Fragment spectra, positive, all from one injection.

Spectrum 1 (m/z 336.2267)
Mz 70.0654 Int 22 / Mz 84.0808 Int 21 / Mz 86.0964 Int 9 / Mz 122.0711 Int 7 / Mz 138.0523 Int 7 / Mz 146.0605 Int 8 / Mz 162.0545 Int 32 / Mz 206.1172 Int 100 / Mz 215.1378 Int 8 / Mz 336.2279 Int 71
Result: Candidate ion formulas, none certain: C18H30N3O3+ (score 0.09, explains 71%). By mass alone: 122.0711 C6H8N3+, 86.0964 C5H12N+, 84.0808 C5H10N+, 70.0654 C4H8N+. Elutes at 1.0 min.

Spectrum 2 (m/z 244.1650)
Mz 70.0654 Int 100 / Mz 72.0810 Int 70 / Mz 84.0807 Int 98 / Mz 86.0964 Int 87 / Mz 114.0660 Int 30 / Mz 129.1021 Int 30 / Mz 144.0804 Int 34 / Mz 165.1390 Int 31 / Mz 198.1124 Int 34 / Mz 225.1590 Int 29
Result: Likely formula C11H21N3O3 ([M+H]+, ion C11H22N3O3+). Likely class: Carboxylic acids and derivatives. (p = 0.84). Elutes at 1.0 min.
Assigned peaks: m/z 70.0654 C4H8N+; m/z 72.0810 C4H10N+; m/z 84.0807 C5H10N+; m/z 86.0964 C5H12N+; m/z 114.0660 C4H8N3O+; m/z 129.1021 C6H13N2O+; m/z 144.0804 C10H10N+; m/z 165.1390 C10H17N2+ loss of CH5NO3; m/z 198.1124 C10H16NO3+ loss of CH6N2

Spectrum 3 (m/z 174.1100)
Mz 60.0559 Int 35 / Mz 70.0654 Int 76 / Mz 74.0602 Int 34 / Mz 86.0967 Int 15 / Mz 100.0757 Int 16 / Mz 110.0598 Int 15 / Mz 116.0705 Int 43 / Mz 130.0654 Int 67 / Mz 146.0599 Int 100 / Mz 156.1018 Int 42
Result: By mass alone: 116.0705 C5H10NO2+, 100.0757 C5H10NO+. Elutes at 1.0 min.

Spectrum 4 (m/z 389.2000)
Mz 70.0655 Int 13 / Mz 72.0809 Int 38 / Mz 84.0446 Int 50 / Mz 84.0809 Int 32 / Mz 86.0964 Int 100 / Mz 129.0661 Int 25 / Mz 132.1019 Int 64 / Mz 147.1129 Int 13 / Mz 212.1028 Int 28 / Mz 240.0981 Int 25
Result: Candidate ion formulas, none certain: C14H30N4NaO7+ (score 0.24, explains 100%). By mass alone: 147.1129 C6H15N2O2+, 132.1019 C6H14NO2+, 129.0661 C5H9N2O2+, 86.0964 C5H12N+, 84.0809 C5H10N+, 84.0446 C4H6NO+, 72.0809 C4H10N+, 70.0655 C4H8N+. Elutes at 1.0 min.

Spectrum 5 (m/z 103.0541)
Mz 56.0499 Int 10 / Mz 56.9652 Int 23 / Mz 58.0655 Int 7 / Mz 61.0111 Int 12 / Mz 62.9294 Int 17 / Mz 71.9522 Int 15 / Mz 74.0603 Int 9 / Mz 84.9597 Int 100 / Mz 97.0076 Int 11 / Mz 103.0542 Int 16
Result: The ion is C8H7+. Another ion of the same compound would help confirm this. Much of the strong signal is not assigned to this ion. Elutes at 1.0 min.

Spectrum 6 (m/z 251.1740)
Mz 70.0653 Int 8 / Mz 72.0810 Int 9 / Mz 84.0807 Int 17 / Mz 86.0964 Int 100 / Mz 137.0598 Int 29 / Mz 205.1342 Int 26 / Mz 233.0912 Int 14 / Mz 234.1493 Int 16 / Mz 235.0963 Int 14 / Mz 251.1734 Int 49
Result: By mass alone: 137.0598 C8H9O2+, 86.0964 C5H12N+, 84.0807 C5H10N+, 72.0810 C4H10N+, 70.0653 C4H8N+. Elutes at 1.0 min.

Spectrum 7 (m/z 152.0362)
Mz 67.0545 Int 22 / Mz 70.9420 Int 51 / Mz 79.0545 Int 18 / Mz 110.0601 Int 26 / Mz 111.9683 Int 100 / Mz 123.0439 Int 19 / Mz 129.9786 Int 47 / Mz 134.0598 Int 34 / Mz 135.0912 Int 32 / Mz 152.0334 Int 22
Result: No annotation. Elutes at 1.1 min.

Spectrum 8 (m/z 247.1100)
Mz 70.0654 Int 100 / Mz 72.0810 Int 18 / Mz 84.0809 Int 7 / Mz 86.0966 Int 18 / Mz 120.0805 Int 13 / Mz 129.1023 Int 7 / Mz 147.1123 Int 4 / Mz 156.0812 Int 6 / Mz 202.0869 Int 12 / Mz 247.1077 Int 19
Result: Likely formula C13H14N2O3 ([M+H]+, ion C13H15N2O3+). (p = 0.82). Elutes at 1.1 min.
Assigned peaks: m/z 70.0654 C4H8N+; m/z 72.0810 C4H10N+; m/z 84.0809 C5H10N+; m/z 120.0805 C8H10N+; m/z 156.0812 C11H10N+ loss of C2H5NO3; m/z 202.0869 C12H12NO2+ loss of CH3NO; m/z 247.1077 precursor

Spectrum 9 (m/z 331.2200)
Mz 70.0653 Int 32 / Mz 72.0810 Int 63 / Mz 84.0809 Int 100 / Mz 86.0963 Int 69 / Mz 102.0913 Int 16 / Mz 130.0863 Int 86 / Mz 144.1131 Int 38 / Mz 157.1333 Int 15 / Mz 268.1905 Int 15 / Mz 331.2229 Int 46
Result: By mass alone: 144.1131 C6H14N3O+, 130.0863 C6H12NO2+, 102.0913 C5H12NO+, 86.0963 C5H12N+, 84.0809 C5H10N+, 72.0810 C4H10N+, 70.0653 C4H8N+. Elutes at 1.2 min.

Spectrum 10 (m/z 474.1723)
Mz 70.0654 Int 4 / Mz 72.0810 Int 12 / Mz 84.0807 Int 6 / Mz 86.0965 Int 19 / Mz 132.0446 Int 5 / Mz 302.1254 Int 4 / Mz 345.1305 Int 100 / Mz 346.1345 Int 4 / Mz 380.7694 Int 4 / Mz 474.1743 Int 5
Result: [M+H]+ of C20H23N7O7; best candidate, uncertain: Folinic acid, Nc1nc(=O)c2c([nH]1)NCC(CNc1ccc(C(=O)NC(CCC(=O)O)C(=O)O)cc1)N2C=O. (p = 0.58). Elutes at 1.2 min.
Assigned peaks: m/z 72.0810 C4H10N+; m/z 84.0807 C5H10N+; m/z 86.0965 C5H12N+; m/z 132.0446 C8H6NO+; m/z 345.1305 C15H17N6O4+; m/z 474.1743 precursor
Ranked candidates for C20H23N7O7 [M+H]+: Folinic acid, Nc1nc(=O)c2c([nH]1)NCC(CNc1ccc(C(=O)NC(CCC(=O)O)C(=O)O)cc1)N2C=O 0.58; CN1C(=O)c2nc(N)nc(=O)n2CC1CNc1ccc(C(=O)NC(CCC(=O)O)C(=O)O)cc1 0.09; Nc1nc(O)c2c(n1)NC(CNc1ccc(C(=O)NC(CCC(=O)O)C(=O)O)cc1)CN2C=O 0.08; 10-Formyltetrahydrofolate, Nc1nc2c(c(=O)[nH]1)NC(CN(C=O)c1ccc(C(=O)NC(CCC(=O)O)C(=O)O)cc1)CN2 0.07; none of these 0.18

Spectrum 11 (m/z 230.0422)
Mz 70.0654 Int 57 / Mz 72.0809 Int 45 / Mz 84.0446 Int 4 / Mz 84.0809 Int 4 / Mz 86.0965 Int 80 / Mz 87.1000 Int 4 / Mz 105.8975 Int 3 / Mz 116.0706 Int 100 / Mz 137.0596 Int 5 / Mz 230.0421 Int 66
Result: The ion is C10H9NNaO4+. Another ion of the same compound would help confirm this. Much of the strong signal is not assigned to this ion. Elutes at 1.2 min.

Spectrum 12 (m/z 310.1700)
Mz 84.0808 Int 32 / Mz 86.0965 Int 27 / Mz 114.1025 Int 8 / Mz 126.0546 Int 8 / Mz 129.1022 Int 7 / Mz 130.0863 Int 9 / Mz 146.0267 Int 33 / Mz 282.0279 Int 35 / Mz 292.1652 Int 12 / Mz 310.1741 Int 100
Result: By mass alone: 130.0863 C6H12NO2+, 129.1022 C6H13N2O+, 114.1025 C5H12N3+, 86.0965 C5H12N+, 84.0808 C5H10N+. Elutes at 1.3 min.

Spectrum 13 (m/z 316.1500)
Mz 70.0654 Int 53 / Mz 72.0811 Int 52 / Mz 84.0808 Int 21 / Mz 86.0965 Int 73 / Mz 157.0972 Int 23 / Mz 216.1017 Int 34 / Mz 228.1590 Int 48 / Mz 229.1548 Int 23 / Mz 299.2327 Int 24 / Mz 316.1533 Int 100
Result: Candidate ion formulas, none certain: C13H22N3O6+ (score 0.39, explains 70%). By mass alone: 157.0972 C7H13N2O2+, 86.0965 C5H12N+, 84.0808 C5H10N+, 72.0811 C4H10N+, 70.0654 C4H8N+. Elutes at 1.3 min.

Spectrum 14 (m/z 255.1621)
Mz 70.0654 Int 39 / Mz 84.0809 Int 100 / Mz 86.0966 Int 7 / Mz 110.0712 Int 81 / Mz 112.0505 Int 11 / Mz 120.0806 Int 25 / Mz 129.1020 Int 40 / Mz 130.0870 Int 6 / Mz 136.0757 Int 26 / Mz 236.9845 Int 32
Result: By mass alone: 120.0806 C8H10N+, 110.0712 C5H8N3+, 86.0966 C5H12N+, 84.0809 C5H10N+, 70.0654 C4H8N+. Elutes at 1.3 min.

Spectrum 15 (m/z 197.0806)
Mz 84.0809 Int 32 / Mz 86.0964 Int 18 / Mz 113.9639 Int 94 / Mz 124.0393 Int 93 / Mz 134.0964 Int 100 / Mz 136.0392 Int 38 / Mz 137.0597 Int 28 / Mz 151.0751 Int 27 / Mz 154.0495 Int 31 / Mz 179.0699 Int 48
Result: Mass differences fit H2O to 179.0699, CH2O2 to 151.0751, C2H4O2 to 137.0597. By mass alone: 134.0964 C9H12N+, 124.0393 C6H6NO2+. Elutes at 1.3 min.

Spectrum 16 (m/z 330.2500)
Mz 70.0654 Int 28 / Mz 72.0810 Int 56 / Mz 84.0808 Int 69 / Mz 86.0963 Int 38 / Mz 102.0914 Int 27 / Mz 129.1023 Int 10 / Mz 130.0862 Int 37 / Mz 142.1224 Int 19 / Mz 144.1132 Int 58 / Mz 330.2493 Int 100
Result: Best ion formula, uncertain: C15H32N5O3+. Likely class: Carboxylic acids and derivatives. (p = 0.75). Elutes at 1.3 min.
Assigned peaks: m/z 70.0654 C4H8N+; m/z 72.0810 C4H10N+; m/z 84.0808 C5H10N+; m/z 86.0963 C5H12N+; m/z 102.0914 C5H12NO+; m/z 129.1023 C6H13N2O+; m/z 130.0862 C6H12NO2+; m/z 142.1224 C8H16NO+; m/z 144.1132 C6H14N3O+; m/z 330.2493 precursor

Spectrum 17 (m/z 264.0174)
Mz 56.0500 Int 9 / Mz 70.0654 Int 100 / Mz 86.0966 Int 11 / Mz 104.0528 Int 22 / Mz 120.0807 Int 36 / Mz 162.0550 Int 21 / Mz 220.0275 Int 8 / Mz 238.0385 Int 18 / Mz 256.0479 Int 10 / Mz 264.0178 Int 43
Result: Candidate ion formulas, none certain: C8H10NO7S+ (score 0.27, explains 58%). By mass alone: 70.0654 C4H8N+, 56.0500 C3H6N+. Elutes at 1.3 min.

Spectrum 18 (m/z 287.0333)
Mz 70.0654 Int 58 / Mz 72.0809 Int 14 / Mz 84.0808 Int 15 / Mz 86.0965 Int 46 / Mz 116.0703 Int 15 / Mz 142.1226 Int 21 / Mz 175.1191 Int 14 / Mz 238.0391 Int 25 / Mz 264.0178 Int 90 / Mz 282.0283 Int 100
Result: By mass alone: 86.0965 C5H12N+, 84.0808 C5H10N+, 72.0809 C4H10N+, 70.0654 C4H8N+. Elutes at 1.3 min.

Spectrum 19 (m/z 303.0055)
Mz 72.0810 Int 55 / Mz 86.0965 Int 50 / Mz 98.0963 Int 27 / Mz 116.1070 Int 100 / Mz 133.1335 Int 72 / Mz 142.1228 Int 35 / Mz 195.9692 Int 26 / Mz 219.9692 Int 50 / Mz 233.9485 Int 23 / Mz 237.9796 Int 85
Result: By mass alone: 98.0963 C6H12N+, 86.0965 C5H12N+, 72.0810 C4H10N+. Elutes at 1.4 min.

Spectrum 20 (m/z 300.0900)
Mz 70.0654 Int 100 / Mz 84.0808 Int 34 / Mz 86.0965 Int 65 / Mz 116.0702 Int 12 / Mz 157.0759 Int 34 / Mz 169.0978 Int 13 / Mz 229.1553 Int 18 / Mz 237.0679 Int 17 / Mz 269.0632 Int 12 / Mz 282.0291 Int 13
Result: By mass alone: 157.0759 C10H9N2+, 116.0702 C5H10NO2+, 86.0965 C5H12N+, 84.0808 C5H10N+, 70.0654 C4H8N+. Elutes at 1.4 min.

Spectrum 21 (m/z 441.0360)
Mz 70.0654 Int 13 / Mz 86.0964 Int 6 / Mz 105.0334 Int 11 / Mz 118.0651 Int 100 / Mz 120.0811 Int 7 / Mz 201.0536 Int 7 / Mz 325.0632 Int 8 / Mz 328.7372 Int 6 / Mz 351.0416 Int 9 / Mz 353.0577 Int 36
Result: By mass alone: 120.0811 C8H10N+, 118.0651 C8H8N+, 86.0964 C5H12N+, 70.0654 C4H8N+. Elutes at 1.4 min.

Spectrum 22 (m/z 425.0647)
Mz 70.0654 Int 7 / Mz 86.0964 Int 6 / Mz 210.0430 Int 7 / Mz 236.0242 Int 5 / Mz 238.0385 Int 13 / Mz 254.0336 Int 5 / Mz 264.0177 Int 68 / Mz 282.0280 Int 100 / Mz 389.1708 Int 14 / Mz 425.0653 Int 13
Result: Candidate ion formulas, none certain: C17H17N2O9S+ (score 0.77, explains 75%). The first would be C17H16N2O9S as [M+H]+. Assuming C17H17N2O9S+: peaks explained: 282.0280 C8H12NO8S+, 264.0177 C8H10NO7S+, 254.0336 C7H12NO7S+, 238.0385 C7H12NO6S+, 70.0654 C4H8N+. Elutes at 1.5 min.

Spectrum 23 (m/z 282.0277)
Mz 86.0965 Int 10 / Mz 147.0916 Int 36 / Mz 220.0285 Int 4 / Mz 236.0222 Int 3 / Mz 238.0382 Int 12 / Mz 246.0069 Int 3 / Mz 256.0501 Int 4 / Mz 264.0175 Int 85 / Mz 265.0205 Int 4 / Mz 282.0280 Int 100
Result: Reads as metal adduct ion. (p = 0.64). Elutes at 1.5 min.

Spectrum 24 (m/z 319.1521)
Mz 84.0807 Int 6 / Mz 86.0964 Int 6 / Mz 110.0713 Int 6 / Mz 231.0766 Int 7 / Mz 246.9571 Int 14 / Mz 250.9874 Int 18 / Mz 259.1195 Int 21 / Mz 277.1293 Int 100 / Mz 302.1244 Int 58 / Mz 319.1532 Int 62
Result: Best ion formula, uncertain: C14H19N6O3+. A better scan would help confirm this. (p = 0.60). Elutes at 1.5 min.
Assigned peaks: m/z 84.0807 C5H10N+; m/z 86.0964 C5H12N+; m/z 110.0713 C5H8N3+; m/z 231.0766 C12H11N2O3+ loss of C2H8N4; m/z 259.1195 C13H15N4O2+ loss of CH4N2O; m/z 277.1293 C13H17N4O3+ loss of CH2N2; m/z 302.1244 C14H16N5O3+ loss of NH3; m/z 319.1532 precursor

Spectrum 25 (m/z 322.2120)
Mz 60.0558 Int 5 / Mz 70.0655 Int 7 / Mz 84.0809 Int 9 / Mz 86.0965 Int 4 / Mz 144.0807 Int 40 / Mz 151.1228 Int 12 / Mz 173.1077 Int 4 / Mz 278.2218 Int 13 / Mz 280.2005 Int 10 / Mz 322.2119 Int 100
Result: Best ion formula, uncertain: C17H28N3O3+. (p = 0.66). Elutes at 1.5 min.
Assigned peaks: m/z 70.0655 C4H8N+; m/z 84.0809 C5H10N+; m/z 86.0965 C5H12N+; m/z 144.0807 C10H10N+; m/z 151.1228 C9H15N2+; m/z 173.1077 C11H13N2+; m/z 278.2218 C16H28N3O+ loss of CO2; m/z 322.2119 precursor

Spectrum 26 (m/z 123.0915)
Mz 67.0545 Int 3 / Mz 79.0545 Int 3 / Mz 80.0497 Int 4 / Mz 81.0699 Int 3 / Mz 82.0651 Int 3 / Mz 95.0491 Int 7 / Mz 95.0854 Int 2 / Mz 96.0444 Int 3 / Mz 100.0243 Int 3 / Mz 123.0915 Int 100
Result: The ion is C7H11N2+. (p = 0.99). Elutes at 1.6 min.
Assigned peaks: m/z 67.0545 C5H7+ loss of C2H4N2; m/z 79.0545 C6H7+ loss of CH4N2; m/z 80.0497 C5H6N+ loss of C2H5N; m/z 81.0699 C6H9+ loss of CH2N2; m/z 82.0651 C5H8N+ loss of C2H3N; m/z 123.0915 precursor

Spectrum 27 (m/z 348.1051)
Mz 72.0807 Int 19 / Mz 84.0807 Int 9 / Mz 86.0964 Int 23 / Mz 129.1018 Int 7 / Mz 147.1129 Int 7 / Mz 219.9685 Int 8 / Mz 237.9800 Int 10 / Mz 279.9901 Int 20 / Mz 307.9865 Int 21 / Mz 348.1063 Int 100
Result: By mass alone: 147.1129 C6H15N2O2+, 86.0964 C5H12N+, 84.0807 C5H10N+, 72.0807 C4H10N+. Elutes at 1.6 min.

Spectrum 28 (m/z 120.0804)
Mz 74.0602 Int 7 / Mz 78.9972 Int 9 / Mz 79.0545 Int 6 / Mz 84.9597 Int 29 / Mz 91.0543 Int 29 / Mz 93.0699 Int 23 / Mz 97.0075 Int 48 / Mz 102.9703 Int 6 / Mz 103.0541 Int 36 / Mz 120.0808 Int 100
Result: The ion is C8H10N+. Elutes at 1.8 min.

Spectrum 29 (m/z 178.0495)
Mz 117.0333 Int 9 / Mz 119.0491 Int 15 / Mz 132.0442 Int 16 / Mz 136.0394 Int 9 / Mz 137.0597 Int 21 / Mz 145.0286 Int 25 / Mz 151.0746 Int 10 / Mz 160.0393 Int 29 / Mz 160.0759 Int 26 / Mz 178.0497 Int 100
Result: The ion is C9H8NO3+. Elutes at 1.9 min.

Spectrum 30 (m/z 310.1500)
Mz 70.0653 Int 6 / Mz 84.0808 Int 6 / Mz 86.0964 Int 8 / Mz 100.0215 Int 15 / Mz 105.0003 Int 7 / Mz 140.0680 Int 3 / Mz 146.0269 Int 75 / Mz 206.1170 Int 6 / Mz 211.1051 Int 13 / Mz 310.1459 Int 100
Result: Candidate ion formulas, none certain: C13H28NO3S2+ (score 0.12, explains 59%). By mass alone: 86.0964 C5H12N+, 84.0808 C5H10N+, 70.0653 C4H8N+. Elutes at 1.9 min.

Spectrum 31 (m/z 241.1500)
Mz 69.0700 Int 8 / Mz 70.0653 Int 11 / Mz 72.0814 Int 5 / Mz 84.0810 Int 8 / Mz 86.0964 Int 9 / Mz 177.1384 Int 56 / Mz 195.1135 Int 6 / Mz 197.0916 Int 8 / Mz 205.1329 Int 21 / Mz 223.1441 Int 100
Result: By mass alone: 86.0964 C5H12N+, 84.0810 C5H10N+, 72.0814 C4H10N+, 70.0653 C4H8N+. Elutes at 1.9 min.

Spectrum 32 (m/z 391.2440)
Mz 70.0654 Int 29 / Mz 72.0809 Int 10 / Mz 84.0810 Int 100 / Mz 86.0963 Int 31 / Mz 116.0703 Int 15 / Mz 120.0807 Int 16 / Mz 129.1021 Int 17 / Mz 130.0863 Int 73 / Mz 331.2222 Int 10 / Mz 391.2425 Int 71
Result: Likely formula C18H34N2O7 ([M+H]+, ion C18H35N2O7+). Likely class: Carboxylic acids and derivatives. A better scan would help confirm this. (p = 0.88). Elutes at 1.9 min.
Assigned peaks: m/z 70.0654 C4H8N+; m/z 72.0809 C4H10N+; m/z 84.0810 C5H10N+; m/z 86.0963 C5H12N+; m/z 116.0703 C5H10NO2+; m/z 120.0807 C8H10N+; m/z 129.1021 C6H13N2O+; m/z 130.0863 C6H12NO2+; m/z 331.2222 C16H31N2O5+ loss of C2H4O2; m/z 391.2425 precursor

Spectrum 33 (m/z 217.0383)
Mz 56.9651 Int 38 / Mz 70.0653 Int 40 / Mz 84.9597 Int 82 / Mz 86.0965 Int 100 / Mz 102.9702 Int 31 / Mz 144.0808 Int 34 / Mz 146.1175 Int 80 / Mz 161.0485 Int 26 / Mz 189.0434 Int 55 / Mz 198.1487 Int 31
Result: Mass differences fit CO to 189.0434. By mass alone: 70.0653 C4H8N+. Elutes at 1.9 min.

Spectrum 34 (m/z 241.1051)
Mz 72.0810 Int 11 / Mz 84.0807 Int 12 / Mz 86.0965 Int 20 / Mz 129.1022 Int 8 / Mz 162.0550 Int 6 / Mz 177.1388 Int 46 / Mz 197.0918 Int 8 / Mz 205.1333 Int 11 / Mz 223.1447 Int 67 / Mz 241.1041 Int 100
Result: By mass alone: 129.1022 C6H13N2O+, 86.0965 C5H12N+, 84.0807 C5H10N+, 72.0810 C4H10N+. Elutes at 1.9 min.

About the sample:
Organism: Homo sapiens
Acquired on: Q Exactive
Preparation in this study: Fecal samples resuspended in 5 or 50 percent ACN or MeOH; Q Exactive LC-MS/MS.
Material: feces
Extract: 50% acetonitrile
Data set: Fecal characterization test dataset
